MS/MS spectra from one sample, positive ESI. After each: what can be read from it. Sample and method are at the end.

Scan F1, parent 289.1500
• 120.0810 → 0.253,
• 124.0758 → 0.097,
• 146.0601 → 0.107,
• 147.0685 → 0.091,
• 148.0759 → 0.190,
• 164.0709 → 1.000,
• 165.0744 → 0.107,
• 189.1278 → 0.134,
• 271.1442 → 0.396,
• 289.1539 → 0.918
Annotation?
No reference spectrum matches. No confident formula. Low-mass fragments fit 120.0810 C8H10N+. Possible markers: 120.0810 (phenylalanine immonium). Elutes at 3.7 min.

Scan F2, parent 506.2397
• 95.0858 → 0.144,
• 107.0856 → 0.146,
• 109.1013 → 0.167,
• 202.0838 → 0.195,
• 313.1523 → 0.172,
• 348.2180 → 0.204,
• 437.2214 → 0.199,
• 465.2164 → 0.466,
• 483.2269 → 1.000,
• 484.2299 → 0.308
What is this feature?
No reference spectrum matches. No confident formula. Low-mass fragments fit 109.1013 C8H13+, 107.0856 C8H11+, 95.0858 C7H11+. Elutes at 3.6 min.

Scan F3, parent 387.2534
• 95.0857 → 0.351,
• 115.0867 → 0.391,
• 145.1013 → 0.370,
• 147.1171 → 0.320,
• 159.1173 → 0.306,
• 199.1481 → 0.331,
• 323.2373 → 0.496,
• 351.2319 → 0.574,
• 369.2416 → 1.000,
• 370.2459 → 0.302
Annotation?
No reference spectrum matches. No confident formula. Neutral losses: H2O to 369.2416, 2 H2O to 351.2319, CH2O2 + H2O to 323.2373. Low-mass fragments fit 159.1173 C12H15+, 147.1171 C11H15+, 145.1013 C11H13+, 115.0867 C5H11N2O+, 95.0857 C7H11+. Elutes at 4.7 min.

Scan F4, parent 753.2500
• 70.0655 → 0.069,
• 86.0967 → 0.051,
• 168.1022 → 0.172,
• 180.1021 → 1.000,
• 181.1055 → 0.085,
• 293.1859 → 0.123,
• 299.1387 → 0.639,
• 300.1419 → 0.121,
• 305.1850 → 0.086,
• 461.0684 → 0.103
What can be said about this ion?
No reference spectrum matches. No confident formula. Low-mass fragments fit 86.0967 C5H12N+, 70.0655 C4H8N+. Elutes at 3.2 min.

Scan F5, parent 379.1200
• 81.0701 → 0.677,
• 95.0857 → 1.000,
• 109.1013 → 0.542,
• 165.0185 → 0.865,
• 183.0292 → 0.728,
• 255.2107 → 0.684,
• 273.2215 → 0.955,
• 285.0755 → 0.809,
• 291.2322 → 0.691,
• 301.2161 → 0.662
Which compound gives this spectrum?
Best ion formula, uncertain: C22H19O6+. This scan alone may not settle the call. Elutes at 4.2 min.

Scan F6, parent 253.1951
• 69.0702 → 0.123 C5H9+,
• 71.0859 → 0.246 C5H11+,
• 81.0701 → 0.141 C6H9+,
• 95.0856 → 0.136 C7H11+,
• 99.0805 → 0.135,
• 155.0855 → 0.170 C12H11+ (loss of C7H14),
• 197.1325 → 0.599 C15H17+ (loss of C4H8),
• 198.1360 → 0.098,
• 211.1484 → 0.219 C16H19+ (loss of C3H6),
• 253.1957 → 1.000 C19H25+ (precursor)
Which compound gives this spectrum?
Best ion formula, uncertain: C19H25+. (p = 0.65). Elutes at 5.2 min.

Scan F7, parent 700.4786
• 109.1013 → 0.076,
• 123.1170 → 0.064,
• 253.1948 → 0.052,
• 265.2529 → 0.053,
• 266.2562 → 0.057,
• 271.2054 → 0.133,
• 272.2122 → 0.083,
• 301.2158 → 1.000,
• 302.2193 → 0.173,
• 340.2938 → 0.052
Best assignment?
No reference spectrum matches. No confident formula. Low-mass fragments fit 123.1170 C9H15+, 109.1013 C8H13+. Elutes at 5.2 min.

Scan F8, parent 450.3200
• 60.0449 → 1.000,
• 81.0701 → 0.200 C6H9+,
• 95.0856 → 0.200 C7H11+,
• 109.1014 → 0.199 C8H13+,
• 159.1170 → 0.174 C12H15+,
• 337.2530 → 0.272 C24H33O+,
• 355.2638 → 0.654 C24H35O2+ (loss of C2H9NO3),
• 356.2668 → 0.173,
• 373.2751 → 0.164 C24H37O3+ (loss of C2H7NO2),
• 397.3114 → 0.266
What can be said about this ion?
Best ion formula, uncertain: C26H44NO5+. (p = 0.78). Elutes at 4.6 min.

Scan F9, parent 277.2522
• 57.0704 → 0.728 C4H9+,
• 93.0700 → 0.867 C7H9+,
• 95.0856 → 0.577 C7H11+,
• 107.0856 → 0.551 C8H11+,
• 121.1013 → 0.753 C9H13+,
• 135.1169 → 0.936 C10H15+,
• 147.0443 → 0.626,
• 149.1327 → 0.886 C11H17+,
• 165.0548 → 1.000,
• 221.1177 → 0.540
Best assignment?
The ion is C19H33O+. (p = 0.99). Elutes at 5.1 min.

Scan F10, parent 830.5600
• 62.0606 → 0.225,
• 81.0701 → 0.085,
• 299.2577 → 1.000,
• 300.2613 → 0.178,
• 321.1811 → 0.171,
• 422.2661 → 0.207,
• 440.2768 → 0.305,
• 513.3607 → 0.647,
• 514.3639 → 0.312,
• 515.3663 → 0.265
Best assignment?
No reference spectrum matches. No confident formula. Low-mass fragments fit 81.0701 C6H9+, 62.0606 C2H8NO+. Elutes at 5.0 min.

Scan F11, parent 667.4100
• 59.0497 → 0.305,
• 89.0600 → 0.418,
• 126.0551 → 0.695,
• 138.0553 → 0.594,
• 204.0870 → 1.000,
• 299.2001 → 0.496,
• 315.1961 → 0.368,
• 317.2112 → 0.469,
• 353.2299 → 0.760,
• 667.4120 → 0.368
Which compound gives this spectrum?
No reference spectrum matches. No confident formula. Low-mass fragments fit 138.0553 C7H8NO2+, 89.0600 C4H9O2+, 59.0497 C3H7O+. Possible markers: 89.0600 (polyethylene glycol unit). Elutes at 5.1 min.

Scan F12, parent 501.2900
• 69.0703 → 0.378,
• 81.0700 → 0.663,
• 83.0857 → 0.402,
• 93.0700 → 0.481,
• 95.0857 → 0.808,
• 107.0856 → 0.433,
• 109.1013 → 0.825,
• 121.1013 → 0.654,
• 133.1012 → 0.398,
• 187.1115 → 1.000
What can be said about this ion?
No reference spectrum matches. No confident formula. Low-mass fragments fit 133.1012 C10H13+, 121.1013 C9H13+, 109.1013 C8H13+, 107.0856 C8H11+, 95.0857 C7H11+, 93.0700 C7H9+, 83.0857 C6H11+, 81.0700 C6H9+, 69.0703 C5H9+. Elutes at 5.2 min.

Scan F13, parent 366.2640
• 109.1012 → 0.272 C8H13+,
• 123.1168 → 0.249 C9H15+,
• 147.1168 → 0.217 C11H15+,
• 179.1430 → 0.309 C12H19O+,
• 271.2055 → 0.476 C19H27O+ (loss of C2H9NO3),
• 272.2114 → 0.230,
• 301.2157 → 1.000 C20H29O2+ (loss of CH7NO2),
• 302.2191 → 0.229,
• 331.2625 → 0.379,
• 349.2740 → 0.860
Which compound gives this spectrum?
Best ion formula, uncertain: C21H36NO4+. (p = 0.80). Elutes at 5.2 min.

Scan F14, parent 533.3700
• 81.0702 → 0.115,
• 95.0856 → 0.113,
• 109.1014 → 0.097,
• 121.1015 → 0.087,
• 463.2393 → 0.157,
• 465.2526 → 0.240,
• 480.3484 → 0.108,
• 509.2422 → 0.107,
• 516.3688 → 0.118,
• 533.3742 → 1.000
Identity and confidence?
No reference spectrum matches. No confident formula. Low-mass fragments fit 121.1015 C9H13+, 109.1014 C8H13+, 95.0856 C7H11+, 81.0702 C6H9+. Elutes at 4.1 min.

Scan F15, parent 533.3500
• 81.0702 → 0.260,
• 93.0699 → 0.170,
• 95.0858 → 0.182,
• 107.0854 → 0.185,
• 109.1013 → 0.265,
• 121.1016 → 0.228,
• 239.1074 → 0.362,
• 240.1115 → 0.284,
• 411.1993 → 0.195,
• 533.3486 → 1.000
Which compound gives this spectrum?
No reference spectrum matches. No confident formula. Low-mass fragments fit 121.1016 C9H13+, 109.1013 C8H13+, 107.0854 C8H11+, 95.0858 C7H11+, 93.0699 C7H9+, 81.0702 C6H9+. Elutes at 4.7 min.

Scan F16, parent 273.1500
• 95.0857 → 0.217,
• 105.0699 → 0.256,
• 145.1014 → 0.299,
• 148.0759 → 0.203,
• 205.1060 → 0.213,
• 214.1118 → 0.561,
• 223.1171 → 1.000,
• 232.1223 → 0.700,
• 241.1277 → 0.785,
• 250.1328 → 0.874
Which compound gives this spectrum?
Best ion formula, uncertain: C17H21O3+. May be an in-source fragment. Much of the strong signal is not assigned to this ion. Elutes at 3.7 min.

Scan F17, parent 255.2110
• 56.9653 → 0.077,
• 81.0702 → 0.127 C6H9+,
• 95.0857 → 0.077 C7H11+,
• 105.0701 → 0.156 C8H9+,
• 145.1015 → 0.096 C11H13+,
• 147.1170 → 0.083 C11H15+,
• 159.1172 → 0.200 C12H15+ (loss of C7H12),
• 173.1326 → 0.115 C13H17+ (loss of C6H10),
• 215.1064 → 0.102,
• 255.2109 → 1.000 C19H27+ (precursor)
Which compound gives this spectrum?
Best ion formula, uncertain: C19H27+. (p = 0.72). Elutes at 4.0 min.

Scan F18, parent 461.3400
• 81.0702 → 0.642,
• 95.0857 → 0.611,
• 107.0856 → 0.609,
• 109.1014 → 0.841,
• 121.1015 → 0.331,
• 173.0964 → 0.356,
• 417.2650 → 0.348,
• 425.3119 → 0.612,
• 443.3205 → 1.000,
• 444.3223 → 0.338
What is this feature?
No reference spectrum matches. No confident formula. Low-mass fragments fit 121.1015 C9H13+, 109.1014 C8H13+, 107.0856 C8H11+, 95.0857 C7H11+, 81.0702 C6H9+. Elutes at 3.7 min.

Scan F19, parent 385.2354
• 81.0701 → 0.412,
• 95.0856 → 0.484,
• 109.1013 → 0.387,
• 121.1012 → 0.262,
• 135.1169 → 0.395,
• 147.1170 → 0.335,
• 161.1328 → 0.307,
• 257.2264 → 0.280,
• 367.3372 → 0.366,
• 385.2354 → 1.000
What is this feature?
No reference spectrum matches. Ranked ion formulas (unconfirmed): C24H33O4+ 0.14. Low-mass fragments fit 161.1328 C12H17+, 147.1170 C11H15+, 135.1169 C10H15+, 121.1012 C9H13+, 109.1013 C8H13+, 95.0856 C7H11+, 81.0701 C6H9+. Elutes at 5.3 min.

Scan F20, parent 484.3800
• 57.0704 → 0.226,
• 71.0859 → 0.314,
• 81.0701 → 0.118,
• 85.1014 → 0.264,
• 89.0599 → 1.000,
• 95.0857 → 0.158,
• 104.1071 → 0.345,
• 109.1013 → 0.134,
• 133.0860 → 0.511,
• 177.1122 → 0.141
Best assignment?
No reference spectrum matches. No confident formula. Low-mass fragments fit 109.1013 C8H13+, 104.1071 C5H14NO+, 95.0857 C7H11+, 89.0599 C4H9O2+, 85.1014 C6H13+, 81.0701 C6H9+, 71.0859 C5H11+, 57.0704 C4H9+. Possible markers: 104.1071 (choline), 89.0599 (polyethylene glycol unit). Elutes at 5.2 min.

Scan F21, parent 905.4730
• 70.0655 → 1.000 C4H8N+,
• 72.0811 → 0.278 C4H10N+,
• 86.0968 → 0.189 C5H12N+,
• 120.0811 → 0.455 C8H10N+,
• 199.1077 → 0.362 C9H15N2O3+,
• 217.1345 → 0.266 C13H17N2O+,
• 219.1496 → 0.251 C13H19N2O+,
• 227.1028 → 0.449,
• 245.1283 → 0.144 C14H17N2O2+,
• 344.1814 → 0.651
Best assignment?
Likely CC(NC(=O)C(NC(=O)C(N)Cc1ccccc1)C(C)C)C(=O)N1CCCC1C(=O)NC(Cc1ccccc1)C(=O)N1CCCC1C(=O)NC(CCC(=O)O)C(=O)NC(C(=O)O)C(C)C or a close isomer (C46H64N8O11, [M+H]+). Class: Carboxylic acids and derivatives. (p = 0.73). Elutes at 3.2 min.
Structure candidates for C46H64N8O11 [M+H]+, most likely first: CC(NC(=O)C(NC(=O)C(N)Cc1ccccc1)C(C)C)C(=O)N1CCCC1C(=O)NC(Cc1ccccc1)C(=O)N1CCCC1C(=O)NC(CCC(=O)O)C(=O)NC(C(=O)O)C(C)C 0.73; something else 0.27

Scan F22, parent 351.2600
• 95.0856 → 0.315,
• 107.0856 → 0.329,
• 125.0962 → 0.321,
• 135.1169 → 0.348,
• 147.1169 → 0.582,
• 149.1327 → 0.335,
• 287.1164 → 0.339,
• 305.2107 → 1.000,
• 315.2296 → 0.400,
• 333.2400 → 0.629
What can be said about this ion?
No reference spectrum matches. No confident formula. Low-mass fragments fit 149.1327 C11H17+, 147.1169 C11H15+, 135.1169 C10H15+, 107.0856 C8H11+, 95.0856 C7H11+. Elutes at 3.9 min.

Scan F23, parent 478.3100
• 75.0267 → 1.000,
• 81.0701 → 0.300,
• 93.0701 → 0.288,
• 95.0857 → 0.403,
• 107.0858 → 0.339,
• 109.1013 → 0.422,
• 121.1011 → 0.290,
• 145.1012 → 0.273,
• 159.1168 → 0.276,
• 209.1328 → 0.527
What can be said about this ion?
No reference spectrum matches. Ranked ion formulas (unconfirmed): C26H44N3O3S+ 0.62. If C26H44N3O3S+: fragment formulas: 159.1168 C12H15+, 145.1012 C11H13+, 121.1011 C9H13+, 109.1013 C8H13+, 107.0858 C8H11+, 95.0857 C7H11+, 93.0701 C7H9+, 81.0701 C6H9+, 75.0267 C3H7S+. Elutes at 4.0 min.

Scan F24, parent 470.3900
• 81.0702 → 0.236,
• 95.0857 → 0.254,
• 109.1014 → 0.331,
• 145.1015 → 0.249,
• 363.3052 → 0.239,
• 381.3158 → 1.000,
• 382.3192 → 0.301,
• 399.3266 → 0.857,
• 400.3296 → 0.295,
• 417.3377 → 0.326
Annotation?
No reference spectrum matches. No confident formula. Low-mass fragments fit 145.1015 C11H13+, 109.1014 C8H13+, 95.0857 C7H11+, 81.0702 C6H9+. Elutes at 4.4 min.

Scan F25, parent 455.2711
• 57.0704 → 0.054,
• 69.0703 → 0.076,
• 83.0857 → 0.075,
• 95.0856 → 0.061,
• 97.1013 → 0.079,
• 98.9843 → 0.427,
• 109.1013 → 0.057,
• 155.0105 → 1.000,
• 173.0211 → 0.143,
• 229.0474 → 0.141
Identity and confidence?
Best ion formula, uncertain: C30H35N2O2+. This ion alone may not settle the call. Much of the strong signal is not assigned to this ion. Elutes at 5.3 min.

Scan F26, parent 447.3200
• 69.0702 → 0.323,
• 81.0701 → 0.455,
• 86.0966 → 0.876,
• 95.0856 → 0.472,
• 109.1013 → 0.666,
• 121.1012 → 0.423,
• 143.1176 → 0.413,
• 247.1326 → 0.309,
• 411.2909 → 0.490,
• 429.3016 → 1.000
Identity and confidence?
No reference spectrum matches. No confident formula. Low-mass fragments fit 121.1012 C9H13+, 109.1013 C8H13+, 95.0856 C7H11+, 86.0966 C5H12N+, 81.0701 C6H9+, 69.0702 C5H9+. Possible markers: 86.0966 (leucine or isoleucine immonium). Elutes at 3.1 min.

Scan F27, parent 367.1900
• 121.1014 → 0.270 C9H13+,
• 159.1170 → 0.225 C12H15+,
• 173.1328 → 0.271 C13H17+,
• 199.1483 → 0.235 C15H19+,
• 233.1543 → 1.000 C15H21O2+,
• 269.1907 → 0.312 C19H25O+ (loss of C4H2O3),
• 285.1864 → 0.259 C19H25O2+ (loss of C4H2O2),
• 287.2004 → 0.456,
• 335.0916 → 0.286,
• 349.1832 → 0.291
What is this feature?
Best ion formula, uncertain: C23H27O4+. (p = 0.53). Elutes at 4.3 min.

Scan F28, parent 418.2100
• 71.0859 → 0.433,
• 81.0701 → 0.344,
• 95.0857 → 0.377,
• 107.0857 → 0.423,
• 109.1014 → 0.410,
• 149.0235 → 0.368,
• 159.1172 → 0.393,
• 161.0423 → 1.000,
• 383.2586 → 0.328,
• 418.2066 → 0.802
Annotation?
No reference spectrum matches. No confident formula. Low-mass fragments fit 159.1172 C12H15+, 109.1014 C8H13+, 107.0857 C8H11+, 95.0857 C7H11+, 81.0701 C6H9+, 71.0859 C5H11+. Elutes at 3.8 min.

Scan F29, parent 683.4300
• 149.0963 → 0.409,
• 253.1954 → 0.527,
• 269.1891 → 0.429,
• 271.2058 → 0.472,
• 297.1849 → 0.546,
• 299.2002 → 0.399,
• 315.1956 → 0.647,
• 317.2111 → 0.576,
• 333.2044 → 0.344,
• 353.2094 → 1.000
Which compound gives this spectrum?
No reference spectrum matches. Ranked ion formulas (unconfirmed): C44H59O6+ 0.16. Elutes at 5.3 min.

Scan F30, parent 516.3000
• 95.0856 → 0.245 C7H11+,
• 126.0221 → 1.000 C2H8NO3S+,
• 130.0500 → 0.276 C5H8NO3+,
• 159.1173 → 0.210 C12H15+,
• 180.1018 → 0.235 C10H14NO2+,
• 308.2452 → 0.266 C15H34NO5+,
• 326.2558 → 0.203,
• 336.2400 → 0.306 C16H34NO6+,
• 337.2520 → 0.186 C24H33O+,
• 354.2510 → 0.189 C16H36NO7+
What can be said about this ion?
Tentatively Taurocholic acid, CC(CCC(=O)NCCS(=O)(=O)O)C1CCC2C3C(O)CC4CC(O)CCC4(C)C3CC(O)C12C or a related isomer (C26H45NO7S, [M+H]+). Class: Steroids and steroid derivatives. (p = 0.57). Elutes at 3.2 min.

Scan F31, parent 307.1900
• 107.0493 → 1.000 C7H7O+,
• 121.0649 → 0.221 C8H9O+,
• 121.1015 → 0.249 C9H13+,
• 126.0913 → 0.225,
• 180.1021 → 0.872,
• 181.1056 → 0.719,
• 215.1199 → 0.235,
• 224.1248 → 0.565,
• 229.1587 → 0.441 C16H21O+ (loss of C2H6O3),
• 307.1898 → 0.588 C18H27O4+ (precursor)
What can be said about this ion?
Best ion formula, uncertain: C18H27O4+. (p = 0.79). Elutes at 3.7 min.

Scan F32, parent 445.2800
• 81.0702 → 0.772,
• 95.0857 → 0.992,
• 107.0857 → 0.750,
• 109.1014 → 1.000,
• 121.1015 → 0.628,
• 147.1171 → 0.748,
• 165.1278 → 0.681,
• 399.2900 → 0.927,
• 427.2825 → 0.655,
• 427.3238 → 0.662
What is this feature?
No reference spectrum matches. No confident formula. Low-mass fragments fit 165.1278 C11H17O+, 147.1171 C11H15+, 121.1015 C9H13+, 109.1014 C8H13+, 107.0857 C8H11+, 95.0857 C7H11+, 81.0702 C6H9+. Elutes at 4.3 min.

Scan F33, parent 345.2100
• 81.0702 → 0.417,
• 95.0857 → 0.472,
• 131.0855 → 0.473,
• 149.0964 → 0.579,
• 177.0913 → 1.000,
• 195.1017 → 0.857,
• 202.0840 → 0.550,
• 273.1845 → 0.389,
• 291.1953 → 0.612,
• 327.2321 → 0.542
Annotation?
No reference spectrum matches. No confident formula. Low-mass fragments fit 131.0855 C10H11+, 95.0857 C7H11+, 81.0702 C6H9+. Elutes at 3.3 min.

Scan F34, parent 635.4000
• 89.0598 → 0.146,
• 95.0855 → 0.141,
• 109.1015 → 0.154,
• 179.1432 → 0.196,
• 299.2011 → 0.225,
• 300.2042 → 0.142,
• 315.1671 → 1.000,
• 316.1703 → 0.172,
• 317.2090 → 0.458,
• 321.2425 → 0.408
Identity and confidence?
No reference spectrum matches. No confident formula. Low-mass fragments fit 109.1015 C8H13+, 95.0855 C7H11+, 89.0598 C4H9O2+. Elutes at 5.3 min.

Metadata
Species: Rattus norvegicus
MS platform: Q Exactive
Preparation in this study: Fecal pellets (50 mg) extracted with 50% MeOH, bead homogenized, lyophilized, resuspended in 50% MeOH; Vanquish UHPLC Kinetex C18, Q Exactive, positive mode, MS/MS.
Material: feces
Dataset: ONR RatStudy
